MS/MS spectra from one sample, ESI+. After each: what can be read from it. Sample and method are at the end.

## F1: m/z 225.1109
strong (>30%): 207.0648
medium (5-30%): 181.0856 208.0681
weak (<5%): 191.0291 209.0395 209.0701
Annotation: Ion formula probably C12H17O4+. A better scan would help confirm this. Some main peaks are unassigned, so the spectrum may be mixed. Observed at 9.6 min.

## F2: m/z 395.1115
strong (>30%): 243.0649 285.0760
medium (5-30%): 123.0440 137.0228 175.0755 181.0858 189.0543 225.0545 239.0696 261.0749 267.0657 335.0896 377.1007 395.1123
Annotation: Likely formula C22H18O7 ([M+H]+, ion C22H19O7+). Observed at 9.6 min.
Peak assignments: 123.0440 C7H7O2+; 137.0228 C7H5O3+; 175.0755 C11H11O2+; 181.0858 C10H13O3+; 189.0543 C11H9O3+; 225.0545 C14H9O3+; 239.0696 C15H11O3+; 243.0649 C14H11O4+; 261.0749 C14H13O5+; 267.0657 C16H11O4+; 285.0760 C16H13O5+; 335.0896 C20H15O5+ loss of C2H4O2; 377.1007 C22H17O6+ loss of H2O; 395.1123 C22H19O7+ (precursor)

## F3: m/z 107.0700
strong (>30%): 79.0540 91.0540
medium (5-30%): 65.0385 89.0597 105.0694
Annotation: Composition C4H11O3+; not identified further. A better scan would help confirm this. Observed at 9.7 min.

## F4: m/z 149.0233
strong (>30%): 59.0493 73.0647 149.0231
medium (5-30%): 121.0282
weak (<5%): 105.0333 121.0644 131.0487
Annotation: Composition C8H5O3+; not identified further. May be an in-source fragment. Observed at 9.7 min.

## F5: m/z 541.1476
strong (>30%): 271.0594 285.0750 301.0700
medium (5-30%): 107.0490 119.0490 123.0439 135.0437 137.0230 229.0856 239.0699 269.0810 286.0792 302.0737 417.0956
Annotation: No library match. Ranked ion formulas (unconfirmed): C31H25O9+, score 0.19. Observed at 9.7 min.

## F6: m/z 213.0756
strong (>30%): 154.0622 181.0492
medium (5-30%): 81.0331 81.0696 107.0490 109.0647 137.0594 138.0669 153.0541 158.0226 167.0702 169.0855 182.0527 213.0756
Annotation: [M+H]+ of C10H12O5, probably Methyl syringate, COC(=O)c1cc(OC)c(O)c(OC)c1. Likely class: Benzene and substituted derivatives. Observed at 9.7 min.
Peak assignments: 81.0331 C5H5O+; 81.0696 C6H9+; 107.0490 C7H7O+; 109.0647 C7H9O+; 137.0594 C8H9O2+ loss of C2H4O3; 153.0541 C8H9O3+ loss of C2H4O2; 154.0622 C8H10O3+•; 167.0702 C9H11O3+ loss of CH2O2; 169.0855 C9H13O3+ loss of CO2; 181.0492 C9H9O4+ loss of CH4O; 213.0756 C10H13O5+ (precursor)
Possible structures for C10H12O5 [M+H]+ (probability): Methyl syringate, COC(=O)c1cc(OC)c(O)c(OC)c1 (71%); methyl 3,4-dihydroxy-5-methoxy-2-methylbenzoate, COC(=O)c1cc(OC)c(O)c(O)c1C (4%); not listed (25%)

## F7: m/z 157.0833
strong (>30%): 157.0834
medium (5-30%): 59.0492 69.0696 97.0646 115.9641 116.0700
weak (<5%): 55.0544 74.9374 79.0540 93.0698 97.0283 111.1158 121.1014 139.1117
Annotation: Ion formula probably C6H14NaO3+. This ion alone may not settle the call. Observed at 9.7 min.

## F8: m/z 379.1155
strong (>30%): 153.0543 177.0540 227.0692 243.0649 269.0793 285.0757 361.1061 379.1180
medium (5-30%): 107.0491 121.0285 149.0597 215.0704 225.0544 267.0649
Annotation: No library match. Ranked ion formulas (unconfirmed): C22H19O6+, score 0.62; C20H20NaO6+, score 0.25. Assuming C22H19O6+: main product ions: 361.1061 C22H17O5+, 285.0757 C16H13O5+, 269.0793 C16H13O4+, 267.0649 C16H11O4+, 243.0649 C14H11O4+, 227.0692 C14H11O3+, 225.0544 C14H9O3+, 215.0704 C13H11O3+, 177.0540 C10H9O3+, 153.0543 C8H9O3+, 149.0597 C9H9O2+, 121.0285 C7H5O2+, 107.0491 C7H7O+. Mass differences fit H2O to 361.1061. Observed at 9.8 min.

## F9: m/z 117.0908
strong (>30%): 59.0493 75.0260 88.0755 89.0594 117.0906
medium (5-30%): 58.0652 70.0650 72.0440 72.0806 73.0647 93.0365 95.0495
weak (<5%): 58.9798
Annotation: The ion at 59.0493 would be the monomer if this is a proton-bound dimer. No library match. Formula: undetermined. Mass differences fit C2H4 to 89.0594. Low-mass fragments fit 89.0594 C4H9O2+, 88.0755 C4H10NO+, 72.0806 C4H10N+, 72.0440 C3H6NO+, 70.0650 C4H8N+, 59.0493 C3H7O+, 58.0652 C3H8N+. Possible markers: 89.0594 (polyethylene glycol unit), 70.0650 (proline immonium). Observed at 9.9 min.

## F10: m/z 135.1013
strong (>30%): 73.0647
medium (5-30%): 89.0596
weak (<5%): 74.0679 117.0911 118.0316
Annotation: [M+H]+ of C6H14O3, probably 2-(2-Ethoxyethoxy)ethanol, CCOCCOCCO. Observed at 9.9 min.
Peak assignments: 73.0647 C4H9O+ loss of C2H6O2; 89.0596 C4H9O2+ loss of C2H6O
Possible structures for C6H14O3 [M+H]+ (probability): 2-(2-Ethoxyethoxy)ethanol, CCOCCOCCO (80%); not listed (20%)

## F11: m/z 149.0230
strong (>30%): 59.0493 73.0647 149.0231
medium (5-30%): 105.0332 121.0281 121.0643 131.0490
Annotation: Ion formula probably C8H5O3+. This spectrum alone may not be enough to confirm it. Some main peaks are unassigned, so the spectrum may be mixed. Observed at 9.9 min.

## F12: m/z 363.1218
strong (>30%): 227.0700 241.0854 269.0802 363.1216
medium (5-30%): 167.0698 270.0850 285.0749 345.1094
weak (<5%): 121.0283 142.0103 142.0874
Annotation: Likely formula C22H18O5 ([M+H]+, ion C22H19O5+). Observed at 10.0 min.
Peak assignments: 121.0283 C7H5O2+; 167.0698 C9H11O3+; 227.0700 C14H11O3+; 241.0854 C15H13O3+; 269.0802 C16H13O4+ loss of C6H6O; 285.0749 C16H13O5+ loss of C6H6; 345.1094 C22H17O4+ loss of H2O; 363.1216 C22H19O5+ (precursor)

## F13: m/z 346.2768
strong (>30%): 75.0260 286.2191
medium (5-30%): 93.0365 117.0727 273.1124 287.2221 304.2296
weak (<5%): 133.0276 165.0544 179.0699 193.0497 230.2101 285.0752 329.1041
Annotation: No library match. Ranked ion formulas (unconfirmed): C19H40NO2S+, score 0.17. Mass differences fit C3H6 to 304.2296. Observed at 10.0 min.

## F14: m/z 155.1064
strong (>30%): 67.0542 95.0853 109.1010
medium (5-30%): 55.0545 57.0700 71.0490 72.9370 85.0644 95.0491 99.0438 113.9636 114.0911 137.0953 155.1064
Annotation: Likely formula C9H14O2 ([M+H]+, ion C9H15O2+). Observed at 10.0 min.
Peak assignments: 55.0545 C4H7+; 57.0700 C4H9+ loss of C5H6O2; 67.0542 C5H7+ loss of C4H8O2; 71.0490 C4H7O+ loss of C5H8O; 85.0644 C5H9O+ loss of C4H6O; 95.0491 C6H7O+ loss of C3H8O; 95.0853 C7H11+ loss of C2H4O2; 99.0438 C5H7O2+ loss of C4H8; 109.1010 C8H13+ loss of CH2O2; 137.0953 C9H13O+ loss of H2O; 155.1064 C9H15O2+ (precursor)
Possible structures for C9H14O2 [M+H]+ (probability): 5-pent-1-enyloxolan-2-one, CCCC=CC1CCC(=O)O1 (10%); not listed (90%)

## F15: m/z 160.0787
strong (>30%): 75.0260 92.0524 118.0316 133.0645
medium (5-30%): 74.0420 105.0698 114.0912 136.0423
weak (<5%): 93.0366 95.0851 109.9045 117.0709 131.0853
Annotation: Ion formula probably C7H14NOS+. Observed at 10.0 min.
Peak assignments: 75.0260 C3H7S+ loss of C4H7NO; 92.0524 C3H10NS+ loss of C4H4O; 95.0851 C7H11+ loss of H3NOS; 114.0912 C6H12NO+ loss of CH2S; 118.0316 C4H8NOS+ loss of C3H6

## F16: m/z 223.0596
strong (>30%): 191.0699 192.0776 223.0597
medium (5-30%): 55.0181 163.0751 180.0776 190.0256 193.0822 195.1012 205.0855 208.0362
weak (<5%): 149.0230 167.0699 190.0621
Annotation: Likely formula C11H10O5 ([M+H]+, ion C11H11O5+). Observed at 10.0 min.

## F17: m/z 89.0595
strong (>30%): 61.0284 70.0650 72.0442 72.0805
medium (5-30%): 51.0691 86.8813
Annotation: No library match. Formula: undetermined. Mass differences fit C2H4 to 61.0284. Low-mass fragments fit 61.0284 C2H5O2+. Observed at 10.0 min.

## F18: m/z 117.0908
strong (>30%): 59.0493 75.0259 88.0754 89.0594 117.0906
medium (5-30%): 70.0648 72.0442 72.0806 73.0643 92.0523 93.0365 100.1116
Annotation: The ion at 59.0493 would be the monomer if this is a proton-bound dimer. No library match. Formula: undetermined. Mass differences fit C2H4 to 89.0594. Low-mass fragments fit 89.0594 C4H9O2+, 88.0754 C4H10NO+, 72.0806 C4H10N+, 72.0442 C3H6NO+, 70.0648 C4H8N+, 59.0493 C3H7O+. Possible markers: 89.0594 (polyethylene glycol unit). Observed at 10.0 min.

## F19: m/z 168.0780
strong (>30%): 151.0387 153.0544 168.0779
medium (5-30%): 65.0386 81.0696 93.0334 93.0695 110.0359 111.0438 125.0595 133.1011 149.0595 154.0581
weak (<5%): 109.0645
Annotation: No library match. Ranked ion formulas (unconfirmed): C5H15NO3P+, score 0.28. Low-mass fragments fit 93.0695 C7H9+, 65.0386 C5H5+. Observed at 10.0 min.

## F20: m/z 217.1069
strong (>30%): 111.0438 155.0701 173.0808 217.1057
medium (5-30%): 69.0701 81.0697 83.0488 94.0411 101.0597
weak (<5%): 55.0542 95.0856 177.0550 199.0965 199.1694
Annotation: Tentatively Lactone G (AA-DEG), O=C1CCCCC(=O)OCCOCCO1 or a related isomer (C10H16O5, [M+H]+). Observed at 10.1 min.
Peak assignments: 55.0542 C4H7+; 69.0701 C5H9+; 81.0697 C6H9+; 83.0488 C5H7O+; 94.0411 C6H6O+•; 101.0597 C5H9O2+; 111.0438 C6H7O2+; 155.0701 C8H11O3+ loss of C2H6O2; 173.0808 C8H13O4+ loss of C2H4O; 199.0965 C10H15O4+ loss of H2O; 217.1057 C10H17O5+ (precursor)
Possible structures (probability): Lactone G (AA-DEG), O=C1CCCCC(=O)OCCOCCO1 as [M+H]+ (46%); bis(2-hydroxyethyl) hexanedioate, O=C(CCCCC(=O)OCCO)OCCO as [M+H-H2O]+ (7%); 6-[2-(2-hydroxyethoxy)ethoxy]-6-oxohexanoic acid, O=C(O)CCCCC(=O)OCCOCCO as [M+H-H2O]+ (6%); not listed (41%)

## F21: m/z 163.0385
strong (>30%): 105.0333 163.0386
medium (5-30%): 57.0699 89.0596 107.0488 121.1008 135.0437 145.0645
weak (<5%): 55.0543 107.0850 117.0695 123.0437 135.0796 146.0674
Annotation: Ion formula probably C9H7O3+. This spectrum alone may not be enough to confirm it. Observed at 10.1 min.
Peak assignments: 105.0333 C7H5O+ loss of C2H2O2; 107.0488 C7H7O+ loss of C2O2; 135.0437 C8H7O2+ loss of CO; 163.0386 C9H7O3+ (precursor)

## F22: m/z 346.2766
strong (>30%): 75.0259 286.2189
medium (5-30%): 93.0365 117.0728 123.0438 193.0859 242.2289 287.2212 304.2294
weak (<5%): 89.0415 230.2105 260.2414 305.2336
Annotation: Ion formula probably C19H40NO2S+. This ion alone may not settle the call. Observed at 10.1 min.
Peak assignments: 75.0259 C3H7S+; 89.0415 C4H9S+; 93.0365 C3H9OS+; 117.0728 C6H13S+; 230.2105 C13H28NO2+; 286.2189 C16H32NOS+ loss of C3H8O; 304.2294 C16H34NO2S+ loss of C3H6

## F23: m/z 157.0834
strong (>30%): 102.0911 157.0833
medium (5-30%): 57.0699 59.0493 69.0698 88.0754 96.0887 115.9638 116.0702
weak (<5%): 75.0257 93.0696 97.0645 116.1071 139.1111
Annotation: Ion formula probably C6H14NaO3+. Some main peaks are unassigned, so the spectrum may be mixed. Observed at 10.2 min.

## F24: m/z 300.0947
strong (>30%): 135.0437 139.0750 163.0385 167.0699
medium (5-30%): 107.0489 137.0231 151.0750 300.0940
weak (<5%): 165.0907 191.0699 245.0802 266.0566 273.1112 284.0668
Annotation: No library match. Formula: undetermined. Observed at 10.2 min.

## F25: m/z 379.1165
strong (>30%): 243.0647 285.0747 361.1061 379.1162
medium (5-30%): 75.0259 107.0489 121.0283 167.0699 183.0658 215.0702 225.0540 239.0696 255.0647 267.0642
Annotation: Likely formula C22H18O6 ([M+H]+, ion C22H19O6+). Observed at 10.2 min.
Peak assignments: 107.0489 C7H7O+; 121.0283 C7H5O2+; 167.0699 C9H11O3+; 183.0658 C9H11O4+; 215.0702 C13H11O3+; 225.0540 C14H9O3+; 239.0696 C15H11O3+; 243.0647 C14H11O4+; 255.0647 C15H11O4+; 267.0642 C16H11O4+; 285.0747 C16H13O5+ loss of C6H6O; 361.1061 C22H17O5+ loss of H2O; 379.1162 C22H19O6+ (precursor)

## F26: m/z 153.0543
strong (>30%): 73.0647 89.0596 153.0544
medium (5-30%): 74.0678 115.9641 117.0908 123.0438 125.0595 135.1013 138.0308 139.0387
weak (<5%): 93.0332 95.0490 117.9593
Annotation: Composition C8H9O3+; not identified further. Observed at 10.2 min.

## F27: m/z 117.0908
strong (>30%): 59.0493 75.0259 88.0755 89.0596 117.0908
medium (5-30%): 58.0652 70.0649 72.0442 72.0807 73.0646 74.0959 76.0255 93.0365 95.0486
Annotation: The ion at 59.0493 would be the monomer if this is a proton-bound dimer. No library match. Formula: undetermined. Mass differences fit C2H4 to 89.0596. Low-mass fragments fit 89.0596 C4H9O2+, 88.0755 C4H10NO+, 72.0807 C4H10N+, 72.0442 C3H6NO+, 70.0649 C4H8N+, 59.0493 C3H7O+, 58.0652 C3H8N+. Possible markers: 89.0596 (polyethylene glycol unit). Observed at 10.2 min.

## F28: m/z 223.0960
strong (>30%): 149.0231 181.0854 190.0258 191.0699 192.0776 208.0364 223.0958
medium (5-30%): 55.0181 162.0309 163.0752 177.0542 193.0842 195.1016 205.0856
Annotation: Likely formula C12H14O4 ([M+H]+, ion C12H15O4+). Observed at 10.2 min.
Peak assignments: 55.0181 C3H3O+; 149.0231 C8H5O3+ loss of C4H10O; 162.0309 C9H6O3+•; 163.0752 C10H11O2+ loss of C2H4O2; 177.0542 C10H9O3+ loss of C2H6O; 181.0854 C10H13O3+ loss of C2H2O; 191.0699 C11H11O3+ loss of CH4O; 192.0776 C11H12O3+•; 195.1016 C11H15O3+ loss of CO; 205.0856 C12H13O3+ loss of H2O; 223.0958 C12H15O4+ (precursor)

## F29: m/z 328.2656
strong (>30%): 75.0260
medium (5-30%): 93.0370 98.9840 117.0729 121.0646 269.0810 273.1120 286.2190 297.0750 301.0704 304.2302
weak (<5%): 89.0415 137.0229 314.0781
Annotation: Ion formula probably C19H38NOS+. A better scan would help confirm this. Observed at 10.2 min.
Peak assignments: 75.0260 C3H7S+; 93.0370 C3H9OS+; 117.0729 C6H13S+; 121.0646 C8H9O+; 286.2190 C16H32NOS+ loss of C3H6

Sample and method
The study covers: Aspergillaceae sp., Meruliaceae sp.
MS platform: Q Exactive Plus
Extract: 50/50 methanol/water
Material: unwetted wood shavings
Dataset: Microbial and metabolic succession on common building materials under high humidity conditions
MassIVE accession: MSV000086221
